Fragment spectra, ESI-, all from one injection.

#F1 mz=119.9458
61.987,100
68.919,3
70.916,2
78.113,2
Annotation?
Likely inorganic or metal-containing ion. (p = 0.65). Eluted at 0.3 min. Collision energy 30.

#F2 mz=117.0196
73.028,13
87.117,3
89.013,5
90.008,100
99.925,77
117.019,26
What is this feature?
The ion is C4H5O4-. The spectrum may be mixed. Eluted at 0.8 min. Collision energy 30.

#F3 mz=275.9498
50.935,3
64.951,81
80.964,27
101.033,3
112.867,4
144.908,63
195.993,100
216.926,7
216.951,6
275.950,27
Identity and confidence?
Likely inorganic or metal-containing ion. (p = 0.80). Eluted at 0.9 min. Collision energy 30.

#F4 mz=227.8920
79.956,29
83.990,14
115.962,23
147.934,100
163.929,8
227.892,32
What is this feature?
Likely inorganic or metal-containing ion. (p = 0.80). Eluted at 0.9 min. Collision energy 30.

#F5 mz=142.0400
64.018,14 C4H2N-
89.013,32
92.109,7
94.882,8
115.029,100
142.040,74 C8H4N3- precursor
What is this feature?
C8H4N3-; most likely C8H5N3 as [M-H]-. No structure assigned. (p = 0.88). Eluted at 1.0 min. Collision energy 30.

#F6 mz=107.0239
64.005,9
65.013,100 C3HN2-
107.024,66 C5H3N2O- precursor
Identity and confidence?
Best ion formula, uncertain: C5H3N2O-. Possibly formed in the source. (p = 0.59). Eluted at 1.0 min. Collision energy 30.

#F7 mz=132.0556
56.895,6
65.013,10 C3HN2-
67.029,55 C3H3N2-
81.044,11
91.029,100 C5H3N2-
95.908,6
105.045,10 C6H5N2-
132.056,61 C7H6N3- precursor
Which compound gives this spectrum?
C7H6N3-; most likely C7H7N3 as [M-H]-. No structure assigned. A better scan would help confirm this. (p = 0.84). Eluted at 1.0 min. Collision energy 30.
Chance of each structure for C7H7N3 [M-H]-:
  4-(1H-imidazol-5-yl)but-3-enenitrile, N#CCC=Cc1cnc[nH]1, p=0.04
  3-(cyanomethyl)pentanedinitrile, N#CCC(CC#N)CC#N, p=0.04
  1-(1H-pyrrol-2-yl)imidazole, c1c[nH]c(-n2ccnc2)c1, p=0.03
  none of these, p=0.89

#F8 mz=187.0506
61.987,2
65.997,4
66.008,4
125.096,6
141.867,10
159.056,100 C9H7N2O-
159.878,3
187.051,17 C10H7N2O2- precursor
What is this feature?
Best ion formula, uncertain: C10H7N2O2-. (p = 0.73). Eluted at 1.0 min. Collision energy 30.

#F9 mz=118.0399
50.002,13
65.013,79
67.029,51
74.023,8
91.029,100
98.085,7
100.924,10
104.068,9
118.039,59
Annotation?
Neutral losses: HCN to 91.029. Ranked ion formulas (unconfirmed): C6H4N3-, score 0.83. Top candidate: [M-H]- of C6H5N3. If C6H4N3-: fragment formulas: 91.029 C5H3N2-, 65.013 C3HN2-, 50.002 C3N-. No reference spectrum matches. Eluted at 1.0 min. Collision energy 30.

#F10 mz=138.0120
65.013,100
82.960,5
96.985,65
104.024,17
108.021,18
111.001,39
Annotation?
Neutral losses: HCN to 111.001, H2S to 104.024. Ranked ion formulas (unconfirmed): C5H4N3S-, score 0.72. Top candidate: [M-H]- of C5H5N3S. If C5H4N3S-: main product ions: 111.001 C4H3N2S-, 96.985 C3HN2S-, 65.013 C3HN2-. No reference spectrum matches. Eluted at 1.0 min. Collision energy 30.

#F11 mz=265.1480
57.974,1
96.959,28 HO4S-
206.854,6
265.148,100 C12H25O4S- precursor
Best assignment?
C12H25O4S-; most likely C12H26O4S as [M-H]-. No structure assigned. (p = 0.77). Eluted at 1.0 min. Collision energy 30.
Chance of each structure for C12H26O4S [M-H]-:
  Dodecyl sulfate, CCCCCCCCCCCCOS(=O)(=O)O, p=0.30
  dodecan-4-yl hydrogen sulfate, CCCCCCCCC(CCC)OS(=O)(=O)O, p=0.05
  dodecan-5-yl hydrogen sulfate, CCCCCCCC(CCCC)OS(=O)(=O)O, p=0.05
  7-methylundecyl hydrogen sulfate, CCCCC(C)CCCCCCOS(=O)(=O)O, p=0.03
  dodecan-6-yl hydrogen sulfate, CCCCCCC(CCCCC)OS(=O)(=O)O, p=0.03
  none of these, p=0.54

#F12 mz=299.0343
79.956,13
95.951,5
96.959,100 HO4S-
141.045,3
299.034,67 C11H11N2O6S- precursor
What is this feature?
Best ion formula, uncertain: C11H11N2O6S-. (p = 0.74). Eluted at 1.1 min. Collision energy 30.

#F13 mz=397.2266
59.572,2
75.705,2
83.526,2
96.959,13 HO4S-
101.166,2
125.436,2
206.547,1
312.174,2
397.226,100 C18H37O7S- precursor
What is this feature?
[M-H]- of C18H38O7S; a weak lead is 2-[2-(2-dodecoxyethoxy)ethoxy]ethyl hydrogen sulfate, CCCCCCCCCCCCOCCOCCOCCOS(=O)(=O)O or something close to it. A better scan would help confirm this. (p = 0.54). Eluted at 1.1 min. Collision energy 30.
Chance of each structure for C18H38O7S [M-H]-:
  2-[2-(2-dodecoxyethoxy)ethoxy]ethyl hydrogen sulfate, CCCCCCCCCCCCOCCOCCOCCOS(=O)(=O)O, p=0.54
  none of these, p=0.46

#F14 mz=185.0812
57.974,5
59.012,4 C2H3O2-
96.060,3
97.010,3
97.065,7 C6H9O-
113.023,3
123.081,34 C8H11O-
141.091,100 C8H13O2-
185.081,62 C9H13O4- precursor
Identity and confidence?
C9H13O4-; most likely C9H14O4 as [M-H]-. No structure assigned. (p = 0.85). Eluted at 1.2 min. Collision energy 30.
Chance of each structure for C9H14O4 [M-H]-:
  1,1-Cyclopentanediacetic acid, O=C(O)CC1(CC(=O)O)CCCC1, p=0.08
  Gabapentin Related Compound E, O=C(O)CC1(C(=O)O)CCCCC1, p=0.05
  3-(Carboxymethyl)-2,2-dimethylcyclobutanecarboxylic acid, CC1(C)C(CC(=O)O)CC1C(=O)O, p=0.03
  none of these, p=0.84

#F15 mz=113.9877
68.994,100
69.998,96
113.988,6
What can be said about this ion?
[M-H]- of C2HF3O2, probably Trifluoroacetic acid, O=C(O)C(F)(F)F. What was isolated is the M+1 isotope of that ion. (p = 0.76). Eluted at 1.3 min. Collision energy 30.

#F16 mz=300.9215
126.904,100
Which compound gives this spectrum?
Likely inorganic or metal-containing ion. (p = 0.65). Eluted at 1.3 min. Collision energy 30.

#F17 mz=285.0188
79.956,12
82.953,20
95.951,6
96.959,100 HO4S-
285.019,65 C10H9N2O6S- precursor
Which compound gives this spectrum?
C10H9N2O6S-; most likely C10H10N2O6S as [M-H]-. No structure assigned. (p = 0.78). Eluted at 1.4 min. Collision energy 30.

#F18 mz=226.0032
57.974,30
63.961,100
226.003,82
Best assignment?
Ranked ion formulas (unconfirmed): C5H8NO7S-, score 0.21. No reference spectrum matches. Eluted at 1.4 min. Collision energy 30.

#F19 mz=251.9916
57.033,4 C3H5O-
99.007,35 C4H3O3-
111.008,9 C5H3O3-
112.003,3
112.987,61 C4HO4-
142.997,22 C5H3O5-
145.014,5 C5H5O5-
173.008,100 C6H5O6-
208.986,3
216.014,16 C7H6NO7-
Best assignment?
C7H7ClNO7-; most likely C7H7NO7 as [M+Cl]-. No structure assigned. This ion alone may not settle the call. (p = 0.76). Eluted at 1.4 min. Collision energy 30.

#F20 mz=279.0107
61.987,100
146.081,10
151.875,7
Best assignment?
Ranked ion formulas (unconfirmed): C8H11N2O5S2-, score 0.26; C7H7N2O10-, score 0.21. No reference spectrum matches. Eluted at 1.5 min. Collision energy 30.

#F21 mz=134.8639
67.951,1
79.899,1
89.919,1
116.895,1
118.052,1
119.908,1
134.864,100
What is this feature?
Likely inorganic or metal-containing ion. (p = 0.65). Eluted at 1.5 min. Collision energy 30.

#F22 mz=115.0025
59.199,5
71.013,100 C3H3O2-
79.729,6
115.003,8 C4H3O4- precursor
Identity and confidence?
C4H3O4-; most likely C4H4O4 as [M-H]-. No structure assigned. A better scan would help confirm this. (p = 0.78). Eluted at 1.5 min. Collision energy 30.

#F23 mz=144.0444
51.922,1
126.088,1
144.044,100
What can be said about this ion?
The ion is C9H6NO-. Possibly formed in the source. Eluted at 1.5 min. Collision energy 30.

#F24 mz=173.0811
59.013,22 C2H3O2-
71.013,18 C3H3O2-
97.003,21
99.008,9 C4H3O3-
111.080,100 C7H11O-
112.998,63
117.018,19 C4H5O4-
129.091,10 C7H13O2-
142.998,9
173.081,71 C8H13O4- precursor
Identity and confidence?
C8H13O4-; most likely C8H14O4 as [M-H]-. No structure assigned. (p = 0.88) The spectrum may be mixed. Eluted at 1.5 min. Collision energy 30.
Chance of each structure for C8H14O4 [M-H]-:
  Suberic acid, O=C(O)CCCCCCC(=O)O, p=0.22
  2,4-dimethyladipic acid, CC(CC(=O)O)CC(C)C(=O)O, p=0.07
  none of these, p=0.71

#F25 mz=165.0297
93.045,100 C5H5N2-
121.028,8
121.039,51 C6H5N2O-
150.031,3
165.030,4 C7H5N2O3- precursor
What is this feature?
Best ion formula, uncertain: C7H5N2O3-. (p = 0.65). Eluted at 1.7 min. Collision energy 30.
Chance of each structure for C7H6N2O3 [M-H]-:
  2-oxo-3-pyrazin-2-ylpropanoic acid, O=C(O)C(=O)Cc1cnccn1, p=0.27
  4-(1H-imidazol-5-yl)-2-oxobut-3-enoic acid, O=C(O)C(=O)C=Cc1cnc[nH]1, p=0.14
  none of these, p=0.59

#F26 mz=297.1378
96.959,21 HO4S-
175.024,2
297.138,100 C12H25O6S- precursor
Identity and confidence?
C12H25O6S-; most likely C12H26O6S as [M-H]-. No structure assigned. Likely class: Organic sulfuric acids and derivatives. (p = 0.76). Eluted at 1.7 min. Collision energy 30.

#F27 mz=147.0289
54.326,14
61.987,93
64.159,14
64.694,12
69.355,12
71.013,72 C3H3O2-
99.008,100 C4H3O3-
Identity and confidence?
Best ion formula, uncertain: C5H7O5-. (p = 0.81). Eluted at 1.7 min. Collision energy 30.

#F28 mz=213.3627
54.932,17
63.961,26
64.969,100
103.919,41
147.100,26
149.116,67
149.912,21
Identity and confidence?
Likely inorganic or metal-containing ion. A better scan would help confirm this. (p = 0.78). Eluted at 2.2 min. Collision energy 30.

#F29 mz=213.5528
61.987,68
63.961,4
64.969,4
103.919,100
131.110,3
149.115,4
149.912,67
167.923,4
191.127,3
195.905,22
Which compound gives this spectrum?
Likely inorganic or metal-containing ion. (p = 0.80). Eluted at 2.7 min. Collision energy 30.

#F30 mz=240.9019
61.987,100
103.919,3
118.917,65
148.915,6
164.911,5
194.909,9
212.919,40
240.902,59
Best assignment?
Likely inorganic or metal-containing ion. (p = 0.80). Eluted at 2.7 min. Collision energy 30.

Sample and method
Organism: Arabidopsis thaliana
Instrument: Thermo Q Exactive HF hybrid Orbitrap
Run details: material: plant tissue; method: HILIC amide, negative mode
Dataset: Arabidopsis Nit1 knockout metabolomics
